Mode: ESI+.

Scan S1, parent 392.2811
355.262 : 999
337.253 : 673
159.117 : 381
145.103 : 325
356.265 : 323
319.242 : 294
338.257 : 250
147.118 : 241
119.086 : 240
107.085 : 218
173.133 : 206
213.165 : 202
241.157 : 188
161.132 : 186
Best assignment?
Tentative composition C23H38NO4+. Another ion of the same compound would help confirm this. Eluted at 5.7 min.

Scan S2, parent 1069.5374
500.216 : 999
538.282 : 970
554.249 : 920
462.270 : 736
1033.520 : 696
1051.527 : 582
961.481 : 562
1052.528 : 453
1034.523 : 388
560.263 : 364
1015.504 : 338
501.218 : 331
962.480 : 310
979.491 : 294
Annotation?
Neutral losses: H2O to 1051.527, 3 H2O to 1015.504. Formula: undetermined. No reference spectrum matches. Eluted at 4.6 min.

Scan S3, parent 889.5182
302.151 : 999 C16H20N3O3+
326.244 : 514 C17H32N3O3+
588.375 : 396 C31H50N5O6+
465.214 : 376
425.313 : 346
227.176 : 296 C12H23N2O2+
489.307 : 251
303.154 : 212
889.516 : 150 C47H69N8O9+ precursor
475.293 : 149
560.381 : 139
376.224 : 134
589.377 : 125
397.317 : 104 C21H41N4O3+
Which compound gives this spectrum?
[M+H]+ of C47H68N8O9; a weak lead is CC(C)CC(N)C(=O)NC(CC(C)C)C(=O)NC(C(=O)NC(C(=O)NC(Cc1ccc(O)cc1)C(=O)N1CCCC1C(=O)NC(Cc1c[nH]c2ccccc12)C(=O)O)C(C)C)C(C)C or something close to it. Eluted at 4.5 min.
Chance of each structure for C47H68N8O9 [M+H]+: CC(C)CC(N)C(=O)NC(CC(C)C)C(=O)NC(C(=O)NC(C(=O)NC(Cc1ccc(O)cc1)C(=O)N1CCCC1C(=O)NC(Cc1c[nH]c2ccccc12)C(=O)O)C(C)C)C(C)C (67%) | other (33%)

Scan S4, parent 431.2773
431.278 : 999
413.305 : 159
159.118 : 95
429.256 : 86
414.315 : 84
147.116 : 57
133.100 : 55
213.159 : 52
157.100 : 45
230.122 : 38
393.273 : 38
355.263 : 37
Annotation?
Composition C24H40NaO5+; not identified further. A better scan would help confirm this. Eluted at 5.4 min.

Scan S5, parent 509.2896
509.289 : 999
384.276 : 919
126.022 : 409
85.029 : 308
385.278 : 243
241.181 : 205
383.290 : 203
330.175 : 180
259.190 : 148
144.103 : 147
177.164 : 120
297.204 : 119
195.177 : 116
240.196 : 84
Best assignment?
Likely formula C23H44N2O8S ([M+H]+, ion C23H45N2O8S+). Eluted at 4.2 min.

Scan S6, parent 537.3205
412.307 : 999 C23H42NO5+
537.318 : 870 C25H49N2O8S+ precursor
85.028 : 395 C4H5O2+
126.022 : 367 C2H8NO3S+
148.004 : 203
287.222 : 189 C16H31O4+
411.320 : 169 C23H43N2O4+
358.204 : 169 C18H32NO4S+
484.251 : 159
413.270 : 153
405.262 : 142
269.209 : 125
413.308 : 122
223.205 : 121 C15H27O+
Which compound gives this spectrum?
Likely formula C25H48N2O8S ([M+H]+, ion C25H49N2O8S+). Eluted at 4.7 min.
Chance of each structure for C25H48N2O8S [M+H]+: C[N+](C)(C)CC(CC(=O)[O-])OC(=O)CCCCCCCCCCCCCCC(=O)NCCS(=O)(=O)O (in silico) (19%) | other (81%)

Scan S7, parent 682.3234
520.270 : 999 C26H43NNaO6S+
682.324 : 887 C32H53NNaO11S+ precursor
557.311 : 401 C27H50NaO8S+
148.004 : 398 C2H7NNaO3S+
502.261 : 326 C26H41NNaO5S+
521.275 : 262
558.313 : 157
484.249 : 112 C26H39NNaO4S+
395.257 : 71 C24H36NaO3+
503.264 : 69
522.271 : 62
464.275 : 53
462.267 : 47
559.324 : 43 C30H48NaO8+
Annotation?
Likely formula C32H53NO11S ([M+Na]+, ion C32H53NNaO11S+). Class: Steroids and steroid derivatives. Eluted at 4.6 min.
Chance of each structure for C32H53NO11S [M+Na]+: CC(CCC(=O)NCCS(=O)(=O)O)C1CCC2C3C(=O)CC4CC(OC5OC(CO)C(O)C(O)C5O)CCC4(C)C3CCC12C (in silico) (14%) | CC(CCC(=O)NCCS(=O)(=O)O)C1CCC2C3C(OC4OC(CO)C(O)C(O)C4O)CC4CC(=O)CCC4(C)C3CCC12C (in silico) (4%) | other (82%)

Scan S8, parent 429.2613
429.261 : 999 C24H38NaO5+ precursor
355.264 : 895 C24H35O2+ (H3NaO3 lost)
356.266 : 314
411.221 : 114
373.273 : 84
159.118 : 81 C12H15+
245.154 : 75 C16H21O2+
213.164 : 66 C16H21+
147.117 : 64 C11H15+
145.102 : 60
393.210 : 53
247.170 : 50 C16H23O2+
199.149 : 50 C15H19+
357.271 : 49
Annotation?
[M+Na]+ of C24H38O5; best candidate, uncertain: 7-Ketodeoxycholic acid, CC(CCC(=O)O)C1CCC2C3C(=O)CC4CC(O)CCC4(C)C3CC(O)C12C. A better scan would help confirm this. Eluted at 5.3 min.
Chance of each structure for C24H38O5 [M+Na]+: 7-Ketodeoxycholic acid, CC(CCC(=O)O)C1CCC2C3C(=O)CC4CC(O)CCC4(C)C3CC(O)C12C (52%) | CC(CCC(=O)O)C1CCC2C3C(=O)C(O)C4CC(O)CCC4(C)C3CCC12C (6%) | CC(CCC(=O)O)C1CCC2C3C(=O)CC4CC(O)CCC4(C)C3C(O)CC12C (5%) | other (37%)

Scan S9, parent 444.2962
444.296 : 999 C23H42NO7+ precursor
253.107 : 381
223.171 : 315
155.107 : 187 C9H15O2+
99.081 : 182 C6H11O+
426.284 : 130 C23H40NO6+ (H2O lost)
109.064 : 115 C7H9O+
144.103 : 115 C7H14NO2+
205.160 : 112
367.211 : 111 C20H31O6+ (C3H11NO lost)
85.028 : 104 C4H5O2+
151.076 : 101 C9H11O2+
219.172 : 91
123.080 : 77 C8H11O+
What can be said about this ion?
Tentative composition C23H42NO7+. Eluted at 4.2 min.

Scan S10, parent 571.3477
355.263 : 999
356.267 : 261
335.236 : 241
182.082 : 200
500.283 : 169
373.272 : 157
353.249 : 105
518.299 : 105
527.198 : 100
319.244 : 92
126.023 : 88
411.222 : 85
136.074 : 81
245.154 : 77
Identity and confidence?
Likely formula C30H50O10 ([M+H]+, ion C30H51O10+). Some main peaks are unassigned, so the spectrum may be mixed. Eluted at 4.8 min.

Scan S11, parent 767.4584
423.361 : 999 C30H47O+
441.372 : 879 C30H49O2+
424.366 : 372
141.018 : 344 C6H5O4+
442.377 : 274
203.180 : 190 C15H23+
217.195 : 169 C16H25+
221.190 : 145 C15H25O+
189.164 : 134 C14H21+
159.029 : 130 C6H7O5+
177.163 : 128 C13H21+
405.352 : 124 C30H45+
233.189 : 120
215.179 : 117 C16H23+
Which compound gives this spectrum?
Likely Soyasaponin IV, CC1(C)CC(O)C2(C)CCC3(C)C(=CCC4C5(C)CCC(OC6OC(C(=O)O)C(O)C(O)C6OC6OCC(O)C(O)C6O)C(C)(CO)C5CCC43C)C2C1 or a close isomer (C41H66O13, [M+H]+). Eluted at 5.5 min.
Chance of each structure for C41H66O13 [M+H]+: Soyasaponin IV, CC1(C)CC(O)C2(C)CCC3(C)C(=CCC4C5(C)CCC(OC6OC(C(=O)O)C(O)C(O)C6OC6OCC(O)C(O)C6O)C(C)(CO)C5CCC43C)C2C1 (31%) | CC1(C)CC(O)C2(C)CCC3(C)C(=CCC4C5(C)CCC(OC6OC(C(=O)O)C(O)C(O)C6OC6OC(CO)C(O)C6O)C(C)(CO)C5CCC43C)C2C1 (5%) | other (64%)

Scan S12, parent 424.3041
371.258 : 999 C24H35O3+ (2 H2O + NH3 lost)
353.248 : 365 C24H33O2+ (H9NO3 lost)
372.262 : 328
335.239 : 162
354.252 : 104
355.261 : 71
211.149 : 68
373.266 : 60
245.153 : 49
229.158 : 49 C16H21O+
336.243 : 48
159.116 : 47 C12H15+
What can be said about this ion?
Tentative composition C24H42NO5+. A better scan would help confirm this. Eluted at 5.3 min.

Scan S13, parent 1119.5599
205.070 : 999 C8H13O6+
439.358 : 540 C30H47O2+
187.060 : 412 C8H11O5+
421.347 : 386 C30H45O+
457.368 : 293 C30H49O3+
169.050 : 186 C8H9O4+
440.361 : 185
127.039 : 184 C6H7O3+
145.050 : 119 C6H9O4+
241.070 : 115 C11H13O6+
159.027 : 112
319.104 : 110
337.111 : 109
422.349 : 107
Best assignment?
Likely formula C54H86O24 ([M+H]+, ion C54H87O24+). Eluted at 4.3 min.

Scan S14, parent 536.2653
148.004 : 999 C2H7NNaO3S+
462.267 : 716 C26H40NO4S+ (H3NaO3 lost)
484.251 : 661
502.260 : 456
413.267 : 389 C24H38NaO4+
337.253 : 379
395.256 : 331 C24H36NaO3+
463.271 : 304
520.269 : 274
500.214 : 160
485.253 : 131
319.244 : 130 C19H36NaS+
338.257 : 122
126.022 : 112 C2H8NO3S+
Identity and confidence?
[M+Na]+ of C26H43NO7S; a weak lead is CC(CCC(=O)NCCS(=O)(=O)O)C1CCC2C3C(O)CC4CC(O)CCC4(C)C3CC(=O)C12C or something close to it. Eluted at 4.5 min.

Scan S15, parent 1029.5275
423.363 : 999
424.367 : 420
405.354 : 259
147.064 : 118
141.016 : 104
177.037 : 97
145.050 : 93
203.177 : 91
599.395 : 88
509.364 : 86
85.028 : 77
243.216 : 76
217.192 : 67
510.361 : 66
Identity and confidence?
Low-mass fragments fit 145.050 C6H9O4+, 85.028 C4H5O2+. Formula: undetermined. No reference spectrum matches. Eluted at 5.2 min.

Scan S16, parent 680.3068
518.254 : 999 C26H41NNaO6S+
462.268 : 803
148.004 : 611 C2H7NNaO3S+
337.253 : 297
500.245 : 287 C26H39NNaO5S+
127.039 : 275 C6H7O3+
519.258 : 274
463.271 : 259
187.061 : 245 C8H11O5+
439.357 : 187 C30H47O2+
555.294 : 183 C30H44NaO8+
457.368 : 182 C30H49O3+
680.310 : 152 C32H51NNaO11S+ precursor
480.277 : 139
What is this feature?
Tentative composition C32H51NNaO11S+. Eluted at 4.4 min.

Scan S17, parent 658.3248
478.262 : 999 C26H40NO5S+
353.249 : 534 C24H33O2+
479.267 : 418
335.237 : 409 C24H31O+
460.251 : 294 C26H38NO4S+
126.022 : 166 C2H8NO3S+
496.272 : 125 C26H42NO6S+
354.251 : 124
461.255 : 119
208.064 : 96 C7H14NO4S+
317.225 : 95 C24H29+
336.241 : 94
159.117 : 72 C12H15+
480.264 : 57
What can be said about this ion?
Likely formula C32H51NO11S ([M+H]+, ion C32H52NO11S+). Eluted at 4.4 min.
Chance of each structure for C32H51NO11S [M+H]+: CC(CCC(=O)NCCS(=O)(=O)O)C1CCC2C3C(OC4OC(CO)C(O)C(O)C4O)CC4=CC(=O)CCC4(C)C3CCC12C (in silico) (15%) | other (85%)

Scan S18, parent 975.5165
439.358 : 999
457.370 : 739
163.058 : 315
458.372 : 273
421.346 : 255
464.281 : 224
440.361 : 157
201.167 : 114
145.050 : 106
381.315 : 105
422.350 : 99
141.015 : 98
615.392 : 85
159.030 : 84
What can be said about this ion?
Likely formula C48H78O20 ([M+H]+, ion C48H79O20+). Eluted at 4.4 min.

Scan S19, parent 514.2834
335.237 : 999 C24H31O+
353.248 : 574 C24H33O2+
478.263 : 380 C26H40NO5S+ (2 H2O lost)
227.143 : 367 C16H19O+
126.022 : 342 C2H8NO3S+
317.227 : 340 C24H29+
460.253 : 319 C26H38NO4S+ (3 H2O lost)
336.241 : 265
253.159 : 202 C18H21O+
462.265 : 163
199.149 : 162 C15H19+
354.252 : 158
307.243 : 156 C23H31+
208.064 : 143 C7H14NO4S+ from *C(C)CCC(=O)NCCS(=O)(=O)O
What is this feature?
Likely 7-oxo-taurodeoxycholate, CC(CCC(=O)NCCS(=O)(=O)O)C1CCC2C3C(=O)CC4CC(O)CCC4(C)C3CC(O)C12C (C26H43NO7S, [M+H]+). Class: Steroids and steroid derivatives. Eluted at 4.3 min.
Chance of each structure for C26H43NO7S [M+H]+: 7-oxo-taurodeoxycholate, CC(CCC(=O)NCCS(=O)(=O)O)C1CCC2C3C(=O)CC4CC(O)CCC4(C)C3CC(O)C12C (70%) | other (30%)

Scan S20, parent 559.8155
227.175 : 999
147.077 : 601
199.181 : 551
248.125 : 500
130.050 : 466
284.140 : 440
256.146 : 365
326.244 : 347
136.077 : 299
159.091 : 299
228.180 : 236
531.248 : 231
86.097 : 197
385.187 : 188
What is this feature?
Low-mass fragments fit 159.091 C10H11N2+, 147.077 C5H11N2O3+, 130.050 C5H8NO3+. Possible markers: 159.091 (tryptophan immonium). Formula: undetermined. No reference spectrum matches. Eluted at 4.2 min.

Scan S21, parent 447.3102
411.289 : 999 C27H39O3+ (2 H2O lost)
268.182 : 488 C19H24O+•
393.278 : 420 C27H37O2+ (3 H2O lost)
145.103 : 266
365.287 : 264
227.144 : 208
269.192 : 205
394.282 : 203
267.175 : 197
241.156 : 192
131.088 : 180
412.290 : 165
353.251 : 161
253.163 : 156
Annotation?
Likely formula C27H42O5 ([M+H]+, ion C27H43O5+). A better scan would help confirm this. Eluted at 5.2 min.
Chance of each structure for C27H42O5 [M+H]+: 7alpha,12alpha-dihydroxy-3-oxocholest-4-en-27-oic acid, CC(CCCC(C)C1CCC2C3C(O)CC4=CC(=O)CCC4(C)C3CC(O)C12C)C(=O)O (28%) | CC(CCC(O)C(C)C(=O)O)C1CCC2C3C(O)CC4=CC(=O)CCC4(C)C3CCC12C (6%) | other (66%)

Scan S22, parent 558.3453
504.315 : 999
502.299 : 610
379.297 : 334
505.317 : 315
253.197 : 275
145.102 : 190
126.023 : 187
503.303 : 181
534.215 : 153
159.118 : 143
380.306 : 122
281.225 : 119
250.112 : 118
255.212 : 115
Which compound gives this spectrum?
Likely formula C29H51NO7S ([M+H]+, ion C29H52NO7S+). Eluted at 5.2 min.

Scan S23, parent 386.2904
386.290 : 999 C21H40NO5+ precursor
95.085 : 573 C7H11+
109.101 : 506 C8H13+
183.174 : 352 C12H23O+
165.164 : 292 C12H21+
144.102 : 154 C7H14NO2+
123.117 : 146 C9H15+
81.070 : 106 C6H9+
83.086 : 98 C6H11+
97.102 : 59 C7H13+
85.028 : 53 C4H5O2+
96.089 : 48
110.105 : 46
327.218 : 46 C18H31O5+ (C3H9N lost)
Annotation?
Likely formula C21H39NO5 ([M+H]+, ion C21H40NO5+). Eluted at 5.4 min.

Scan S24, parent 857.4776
302.151 : 999 C16H20N3O3+
443.252 : 439 C21H31N8O3+
556.334 : 382 C26H46N5O8+
330.168 : 257 C15H20N7O2+
312.156 : 226
552.227 : 216
558.250 : 184 C22H36N7O10+
444.251 : 159
303.154 : 150
457.265 : 146
415.250 : 139
344.182 : 127 C15H26N3O6+
183.113 : 116 C9H15N2O2+
557.339 : 112
Best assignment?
Tentative composition C42H65N8O11+. Eluted at 4.2 min.

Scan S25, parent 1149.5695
205.071 : 999 C8H13O6+
439.357 : 438 C30H47O2+
187.061 : 410 C8H11O5+
421.347 : 313 C30H45O+
457.367 : 229 C30H49O3+
127.039 : 160 C6H7O3+
145.051 : 155
319.104 : 142
163.060 : 118 C6H11O5+
440.355 : 116
422.349 : 112
169.049 : 106 C8H9O4+
247.084 : 100
301.090 : 97
Identity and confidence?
[M+H]+ of C55H88O25; a weak lead is CC(=O)OC1C(OC2OC(C)C(O)C(O)C2O)C(C)(C)CC2C3=CCC4C5(C)CCC(OC6OC(C(=O)O)C(O)C(OC7OC(CO)C(O)C7O)C6OC6OC(CO)C(O)C(O)C6O)C(C)(C)C5CCC4(C)C3(C)CC(O)C21CO or something close to it. Eluted at 4.3 min.

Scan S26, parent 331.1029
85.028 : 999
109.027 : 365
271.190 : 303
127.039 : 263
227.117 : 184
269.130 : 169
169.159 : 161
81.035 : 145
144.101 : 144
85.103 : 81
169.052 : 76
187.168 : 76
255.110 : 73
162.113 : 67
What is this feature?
Tentative composition C14H19O9+. A better scan would help confirm this. Eluted at 5.1 min.

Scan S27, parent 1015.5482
423.362 : 999 C30H47O+
424.366 : 379
405.353 : 232 C30H45+
203.180 : 124 C15H23+
511.379 : 114 C33H51O4+
217.193 : 97
581.380 : 79
365.320 : 74 C27H41+
141.019 : 71 C6H5O4+
406.358 : 65
425.367 : 60
177.165 : 60
129.056 : 59 C6H9O3+
599.390 : 55
Identity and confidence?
Likely formula C51H82O20 ([M+H]+, ion C51H83O20+). Eluted at 5.4 min.

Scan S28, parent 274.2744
274.274 : 999 C16H36NO2+ precursor
256.264 : 234 C16H34NO+ (H2O lost)
106.086 : 113 C4H12NO2+
88.076 : 74 C4H10NO+
224.124 : 46
170.080 : 44
215.118 : 40
233.129 : 40
206.114 : 37
145.100 : 31
197.112 : 29
212.239 : 28
196.097 : 26
257.266 : 24
Annotation?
Composition C16H36NO2+; not identified further. Eluted at 5.3 min.
Chance of each structure: Palmitic acid, CCCCCCCCCCCCCCCC(=O)O as [M+NH4]+ (30%) | Lauryldiethanolamine, CCCCCCCCCCCCN(CCO)CCO as [M+H]+ (12%) | other (58%)

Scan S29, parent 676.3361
478.263 : 999 C26H40NO5S+
335.238 : 725 C24H31O+
460.252 : 634
479.265 : 289
461.256 : 251
336.242 : 195
353.248 : 186 C24H33O2+
227.144 : 141 C16H19O+
317.227 : 136 C24H29+
253.159 : 125 C18H21O+
208.065 : 122 C7H14NO4S+
496.272 : 105 C26H42NO6S+
462.266 : 99
514.285 : 90
Identity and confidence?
Likely formula C32H53NO12S ([M+H]+, ion C32H54NO12S+). Eluted at 4.2 min.

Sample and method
Species: Acinonyx jubatus
Mass spectrometer: maXis
Health: healthy
Material: feces
Dataset: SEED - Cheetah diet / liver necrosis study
Keywords: cheetah, liver, diet, food, fecal
MassIVE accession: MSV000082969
